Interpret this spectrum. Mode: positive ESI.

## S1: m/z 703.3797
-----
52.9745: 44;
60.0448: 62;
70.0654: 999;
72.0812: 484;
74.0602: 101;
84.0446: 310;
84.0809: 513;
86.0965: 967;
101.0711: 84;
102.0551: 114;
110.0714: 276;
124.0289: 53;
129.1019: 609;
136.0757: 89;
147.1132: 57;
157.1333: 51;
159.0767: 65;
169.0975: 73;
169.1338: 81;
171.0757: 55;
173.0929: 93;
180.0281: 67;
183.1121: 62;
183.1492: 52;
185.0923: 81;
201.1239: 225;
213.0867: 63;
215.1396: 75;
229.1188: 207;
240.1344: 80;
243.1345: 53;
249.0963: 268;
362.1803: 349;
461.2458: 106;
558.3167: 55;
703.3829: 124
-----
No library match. No formula scored well. Low-mass fragments fit 86.0965 C5H12N+, 84.0809 C5H10N+, 84.0446 C4H6NO+, 72.0812 C4H10N+, 70.0654 C4H8N+. Commonly read as 86.0965 (leucine or isoleucine immonium), 84.0809 (lysine or pipecolate immonium), 84.0446 (glutamate or glutamine fragment), though other structures fit. It comes off at 139 s.

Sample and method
Source: Mus musculus
MS platform: Q Exactive
Method: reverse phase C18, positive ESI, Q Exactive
Extract: methanol-water (1:1)
Data set: ABX 3D Mouse Plates 1-16
